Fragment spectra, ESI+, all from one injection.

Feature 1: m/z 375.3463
85.101 <17> "C6H13+"
89.060 <100>
107.070 <5> "C4H11O3+"
133.086 <15>
151.096 <20> "C6H15O4+"
Call: [M+H]+ of C22H46O4; probably 2-[2-(2-hexadecoxyethoxy)ethoxy]ethanol, CCCCCCCCCCCCCCCCOCCOCCOCCO or a near isomer. Retention time: 7.9 min.
Possible structures for C22H46O4 [M+H]+ (probability): 71% 2-[2-(2-hexadecoxyethoxy)ethoxy]ethanol, CCCCCCCCCCCCCCCCOCCOCCOCCO; 29% not listed

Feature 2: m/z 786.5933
89.060 <17> "C4H9O2+"
133.085 <4> "C6H13O3+"
311.294 <100> "C20H39O2+"
706.515 <36>
Call: [M+NH4]+ of C40H80O13; a weak lead is CCCCCCCCCCCCCCCCCC(=O)OCCOCCOCCOCCOCCOCCOCCOCCOCCOCCOCCO or something close to it. Retention time: 8.0 min.
Possible structures for C40H80O13 [M+NH4]+ (probability): 64% CCCCCCCCCCCCCCCCCC(=O)OCCOCCOCCOCCOCCOCCOCCOCCOCCOCCOCCO; 36% not listed

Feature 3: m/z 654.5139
89.060 <10>
143.106 <73> "C8H15O2+"
311.294 <100> "C20H39O2+"
Call: [M+NH4]+ of C34H68O10; a weak lead is CCCCCCCCCCCCCCCCCC(=O)OCCOCCOCCOCCOCCOCCOCCOCCO or something close to it. Retention time: 8.0 min.
Possible structures for C34H68O10 [M+NH4]+ (probability): 39% CCCCCCCCCCCCCCCCCC(=O)OCCOCCOCCOCCOCCOCCOCCOCCO; 24% CCCCCCCCCCCCOCCOCCOCCOCCOCCOCCOCCOCCOC(=O)CCCCC; 37% not listed

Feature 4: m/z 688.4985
81.070 <7> "C6H9+"
83.086 <10> "C6H11+"
85.101 <5> "C6H13+"
95.085 <5> "C7H11+"
97.101 <42> "C7H13+"
107.085 <11> "C8H11+"
109.101 <5> "C8H13+"
125.096 <56> "C8H13O+"
153.091 <7> "C9H13O2+"
171.101 <11> "C9H15O3+"
189.112 <51> "C9H17O4+"
227.127 <100> "C12H19O4+"
245.138 <11> "C12H21O5+"
313.273 <5> "C19H37O3+"
397.221 <55>
415.232 <34> "C21H35O8+"
483.367 <49> "C28H51O6+"
653.461 <38> "C37H65O9+ loss of H2O + NH3"
Call: Best ion formula, uncertain: C37H70NO10+. Retention time: 8.1 min.

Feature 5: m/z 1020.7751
97.101 <4> "C7H13+"
99.080 <6> "C6H11O+"
101.096 <6> "C6H13O+"
101.934 <5>
115.111 <51> "C7H15O+"
117.091 <56> "C6H13O2+"
173.153 <100> "C10H21O2+"
175.133 <9> "C9H19O3+"
231.194 <10> "C13H27O3+"
469.708 <4>
838.669 <6>
Call: Best ion formula, uncertain: C52H110NO17+. Retention time: 8.1 min.
Possible structures for C52H106O17 [M+NH4]+ (probability): 48% CCCCOCC(C)OCC(C)OCC(C)OCC(C)OCC(C)OCC(C)OCC(C)OCC(C)OCC(C)OCC(C)OCC(C)OCC(C)OCC(C)OCC(C)OCC(C)OCC(C)O; 52% not listed

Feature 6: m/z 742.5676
85.101 <17> "C6H13+"
87.044 <100> "C4H7O2+"
89.060 <21> "C4H9O2+"
133.086 <11> "C6H13O3+"
388.106 <5>
662.488 <32>
742.566 <14> "C38H80NO12+ precursor"
Call: Best ion formula, uncertain: C38H80NO12+. A better scan would help confirm this. Retention time: 8.2 min.
Possible structures for C38H76O12 [M+NH4]+ (probability): 30% CCCCCCCCCCCCCCCCCCOCCOCCOCCOCCOCCOCCOCCOCCOCCOCC(=O)O; 70% not listed

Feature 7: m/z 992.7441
85.101 <18> "C6H13+"
87.044 <18> "C4H7O2+"
89.060 <100> "C4H9O2+"
117.090 <6> "C6H13O2+"
133.086 <34> "C6H13O3+"
140.851 <5>
347.865 <8>
372.049 <8>
420.002 <6>
550.108 <9>
775.664 <7>
Call: C50H106NO17+; most likely C50H102O17 as [M+NH4]+. No structure assigned. Retention time: 8.2 min.
Possible structures for C50H102O17 [M+NH4]+ (probability): 52% CCCCCCCCCCCCCCCCCCOCCOCCOCCOCCOCCOCCOCCOCCOCCOCCOCCOCCOCCOCCOCCOCCO; 4% CC(C)CCCCCCCCCCCCCCCOCCOCCOCCOCCOCCOCCOCCOCCOCCOCCOCCOCCOCCOCCOCCOCCO; 44% not listed

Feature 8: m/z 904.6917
85.101 <18> "C6H13+"
87.044 <16> "C4H7O2+"
89.060 <100> "C4H9O2+"
97.101 <5> "C7H13+"
117.091 <10> "C6H13O2+"
133.086 <47> "C6H13O3+"
177.111 <15> "C8H17O4+"
341.342 <5> "C22H45O2+"
Call: C46H98NO15+; most likely C46H94O15 as [M+NH4]+. No structure assigned. Retention time: 8.3 min.
Possible structures for C46H94O15 [M+NH4]+ (probability): 48% CCCCCCCCCCCCCCCCCCOCCOCCOCCOCCOCCOCCOCCOCCOCCOCCOCCOCCOCCOCCO; 52% not listed

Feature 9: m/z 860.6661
83.086 <8> "C6H11+"
85.101 <14> "C6H13+"
87.044 <14> "C4H7O2+"
89.060 <100> "C4H9O2+"
97.101 <9> "C7H13+"
117.090 <6> "C6H13O2+"
131.070 <5> "C6H11O3+"
133.086 <48> "C6H13O3+"
177.111 <11> "C8H17O4+"
860.662 <6> "C44H94NO14+ precursor"
Call: [M+NH4]+ of C44H90O14; a weak lead is CCCCCCCCCCCCCCCCCCOCCOCCOCCOCCOCCOCCOCCOCCOCCOCCOCCOCCOCCO or something close to it. Likely class: Organooxygen compounds. Retention time: 8.3 min.
Possible structures for C44H90O14 [M+NH4]+ (probability): 59% CCCCCCCCCCCCCCCCCCOCCOCCOCCOCCOCCOCCOCCOCCOCCOCCOCCOCCOCCO; 41% not listed

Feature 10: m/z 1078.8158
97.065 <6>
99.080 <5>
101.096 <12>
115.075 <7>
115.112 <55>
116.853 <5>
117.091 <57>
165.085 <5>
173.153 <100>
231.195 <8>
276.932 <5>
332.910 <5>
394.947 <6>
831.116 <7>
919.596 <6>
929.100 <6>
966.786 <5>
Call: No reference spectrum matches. Formula: undetermined. Small ions: 173.153 C10H21O2+, 117.091 C6H13O2+, 115.112 C7H15O+, 115.075 C6H11O2+, 101.096 C6H13O+, 97.065 C6H9O+. Retention time: 8.3 min.

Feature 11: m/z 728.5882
83.085 <6> "C6H11+"
85.101 <20> "C6H13+"
87.044 <9> "C4H7O2+"
89.060 <100>
97.101 <10> "C7H13+"
117.091 <9> "C6H13O2+"
133.086 <48>
171.138 <34> "C10H19O2+"
172.141 <19>
173.143 <5>
177.112 <17>
341.342 <5> "C22H45O2+"
711.558 <8>
728.579 <8> "C38H82NO11+ precursor"
Call: [M+NH4]+ of C38H78O11; a weak lead is CCCCCCCCCCCCCCCCCCOCCOCCOCCOCCOCCOCCOCCOCCOCCOCCO or something close to it. Retention time: 8.3 min.
Possible structures for C38H78O11 [M+NH4]+ (probability): 51% CCCCCCCCCCCCCCCCCCOCCOCCOCCOCCOCCOCCOCCOCCOCCOCCO; 49% not listed

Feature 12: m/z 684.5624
83.085 <4> "C6H11+"
85.101 <17> "C6H13+"
87.044 <4> "C4H7O2+"
89.060 <100>
97.101 <7> "C7H13+"
111.116 <4> "C8H15+"
117.091 <9> "C6H13O2+"
133.086 <56>
177.112 <13>
667.530 <7>
Call: [M+NH4]+ of C36H74O10; probably CCCCCCCCCCCCCCCCCCOCCOCCOCCOCCOCCOCCOCCOCCOCCO or a near isomer. Retention time: 8.4 min.
Possible structures for C36H74O10 [M+NH4]+ (probability): 73% CCCCCCCCCCCCCCCCCCOCCOCCOCCOCCOCCOCCOCCOCCOCCO; 27% not listed

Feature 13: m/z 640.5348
83.085 <4> "C6H11+"
85.101 <17> "C6H13+"
87.044 <7> "C4H7O2+"
89.060 <100>
97.101 <6> "C7H13+"
117.091 <6> "C6H13O2+"
133.086 <50>
177.111 <12>
623.507 <10> "C34H71O9+ loss of NH3"
Call: [M+NH4]+ of C34H70O9; a weak lead is CCCCCCCCCCCCCCCCCCOCCOCCOCCOCCOCCOCCOCCOCCO or something close to it. Retention time: 8.4 min.
Possible structures for C34H70O9 [M+NH4]+ (probability): 63% CCCCCCCCCCCCCCCCCCOCCOCCOCCOCCOCCOCCOCCOCCO; 37% not listed

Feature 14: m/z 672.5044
85.101 <5> "C6H13+"
89.059 <7>
97.101 <8> "C7H13+"
109.101 <11> "C8H13+"
125.096 <9> "C8H13O+"
161.096 <25> "C11H13O+"
189.112 <10> "C9H17O4+"
205.122 <100> "C13H17O2+"
227.128 <17> "C12H19O4+"
399.236 <7>
467.373 <9> "C28H51O5+"
483.365 <5>
Call: Best ion formula, uncertain: C37H70NO9+. Retention time: 8.4 min.

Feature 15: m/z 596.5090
83.086 <4> "C6H11+"
85.101 <18> "C6H13+"
89.060 <100>
97.101 <6> "C7H13+"
111.116 <4> "C8H15+"
133.086 <40>
177.112 <9>
327.200 <5> "C14H31O8+"
579.482 <7> "C32H67O8+ loss of NH3"
Call: [M+NH4]+ of C32H66O8; a weak lead is CCCCCCCCCCCCCCCCCCOCCOCCOCCOCCOCCOCCOCCO or something close to it. Likely class: Organooxygen compounds. Retention time: 8.4 min.
Possible structures for C32H66O8 [M+NH4]+ (probability): 65% CCCCCCCCCCCCCCCCCCOCCOCCOCCOCCOCCOCCOCCO; 35% not listed

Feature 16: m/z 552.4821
83.085 <6> "C6H11+"
85.101 <17> "C6H13+"
89.060 <100>
97.101 <6> "C7H13+"
133.086 <38>
177.113 <10>
283.174 <7> "C12H27O7+"
535.455 <12> "C30H63O7+ loss of NH3"
Call: [M+NH4]+ of C30H62O7; a weak lead is CCCCCCCCCCCCCCCCCCOCCOCCOCCOCCOCCOCCO or something close to it. Likely class: Organooxygen compounds. Retention time: 8.4 min.
Possible structures for C30H62O7 [M+NH4]+ (probability): 64% CCCCCCCCCCCCCCCCCCOCCOCCOCCOCCOCCOCCO; 36% not listed

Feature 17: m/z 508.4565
85.101 <21> "C6H13+"
89.060 <100>
97.101 <5> "C7H13+"
133.086 <59>
151.096 <6> "C6H15O4+"
177.112 <10>
189.091 <4>
239.149 <20> "C10H23O6+"
341.342 <5>
491.429 <41> "C28H59O6+ loss of NH3"
Call: [M+NH4]+ of C28H58O6; a weak lead is 2-[2-[2-[2-(2-octadecoxyethoxy)ethoxy]ethoxy]ethoxy]ethanol, CCCCCCCCCCCCCCCCCCOCCOCCOCCOCCOCCO or something close to it. Retention time: 8.4 min.
Possible structures for C28H58O6 [M+NH4]+ (probability): 60% 2-[2-[2-[2-(2-octadecoxyethoxy)ethoxy]ethoxy]ethoxy]ethanol, CCCCCCCCCCCCCCCCCCOCCOCCOCCOCCOCCO; 40% not listed

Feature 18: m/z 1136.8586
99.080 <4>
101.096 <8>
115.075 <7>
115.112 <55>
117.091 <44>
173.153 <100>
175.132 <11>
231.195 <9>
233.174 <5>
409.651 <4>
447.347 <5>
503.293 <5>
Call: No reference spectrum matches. Formula: undetermined. Small ions: 173.153 C10H21O2+, 117.091 C6H13O2+, 115.112 C7H15O+, 115.075 C6H11O2+, 101.096 C6H13O+. Retention time: 8.5 min.

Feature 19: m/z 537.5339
281.295 <24> "C18H37N2+"
282.278 <100> "C18H36NO+"
299.306 <11> "C18H39N2O+"
537.533 <5> "C34H69N2O2+ precursor"
Call: [M+H]+ of C34H68N2O2; probably N-[2-(hexadecanoylamino)ethyl]hexadecanamide, CCCCCCCCCCCCCCCC(=O)NCCNC(=O)CCCCCCCCCCCCCCC or a near isomer. Retention time: 8.8 min.
Possible structures for C34H68N2O2 [M+H]+ (probability): 72% N-[2-(hexadecanoylamino)ethyl]hexadecanamide, CCCCCCCCCCCCCCCC(=O)NCCNC(=O)CCCCCCCCCCCCCCC; 4% 2-hexyl-N-[2-(2-hexyldecanoylamino)ethyl]decanamide, CCCCCCCCC(CCCCCC)C(=O)NCCNC(=O)C(CCCCCC)CCCCCCCC; 24% not listed

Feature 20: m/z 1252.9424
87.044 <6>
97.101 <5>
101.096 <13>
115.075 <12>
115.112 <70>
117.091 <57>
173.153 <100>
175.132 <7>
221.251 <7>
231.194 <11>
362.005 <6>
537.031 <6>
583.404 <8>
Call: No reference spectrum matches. Formula: undetermined. Small ions: 173.153 C10H21O2+, 117.091 C6H13O2+, 115.112 C7H15O+, 115.075 C6H11O2+, 101.096 C6H13O+, 97.101 C7H13+, 87.044 C4H7O2+. Retention time: 8.8 min.

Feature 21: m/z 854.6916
89.060 <14>
177.111 <5>
227.201 <24> "C14H27O2+"
255.232 <100> "C16H31O2+"
283.263 <10> "C18H35O2+"
297.278 <6> "C19H37O2+"
354.093 <4>
559.800 <5>
572.527 <4>
685.207 <4>
726.202 <4>
854.685 <12> "C46H96NO12+ precursor"
Call: C46H96NO12+; most likely C46H92O12 as [M+NH4]+. No structure assigned. Retention time: 9.4 min.
Possible structures for C46H92O12 [M+NH4]+ (probability): 15% CCCCCCCCCCCCCC(=O)OCCOCCOCCOCCOCCOCCOCCOCCOCCOCCOCCCCCCCCCCCC (in silico); 6% CCCCCCCCCCCCCCOCCOCCOCCOCCOCCOCCOCCOCCOCCOCCOC(=O)CCCCCCCCCCC (in silico); 79% not listed

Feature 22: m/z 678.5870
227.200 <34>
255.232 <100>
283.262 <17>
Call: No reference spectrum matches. Formula candidates: C38H80NO8+ 0.87. Assuming C38H80NO8+: main product ions: 283.262 C18H35O2+, 255.232 C16H31O2+, 227.200 C14H27O2+. Retention time: 9.6 min.

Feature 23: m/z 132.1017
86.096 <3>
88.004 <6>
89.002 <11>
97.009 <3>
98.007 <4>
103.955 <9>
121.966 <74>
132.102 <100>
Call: The ion is C6H14NO2+. Retention time: 9.7 min.

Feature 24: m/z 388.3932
90.977 <3>
91.054 <39> "C7H7+"
166.153 <3>
184.888 <4>
185.199 <3>
296.330 <24> "C20H42N+ loss of C7H8"
298.326 <3>
312.985 <3>
388.393 <100> "C27H50N+ precursor"
Call: [M]+ of C27H50N; probably N-Benzyldimethylstearyl ammonium, CCCCCCCCCCCCCCCCCC[N+](C)(C)Cc1ccccc1 or a near isomer. Retention time: 9.7 min.
Possible structures for C27H50N [M]+ (probability): 74% N-Benzyldimethylstearyl ammonium, CCCCCCCCCCCCCCCCCC[N+](C)(C)Cc1ccccc1; 26% not listed

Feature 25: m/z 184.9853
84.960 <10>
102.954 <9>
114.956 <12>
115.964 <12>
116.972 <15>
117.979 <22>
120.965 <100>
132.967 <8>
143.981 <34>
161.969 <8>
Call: Reads as inorganic or metal-containing ion. A better scan would help confirm this. Retention time: 9.7 min.

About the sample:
Species named by the depositors: Homo sapiens
Instrument: Q Exactive
Preparation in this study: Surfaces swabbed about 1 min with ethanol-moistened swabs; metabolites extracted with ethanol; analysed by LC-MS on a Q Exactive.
Setting: house
Material: surface swab
Extract: ethanol
Project: Homechem LCMS data
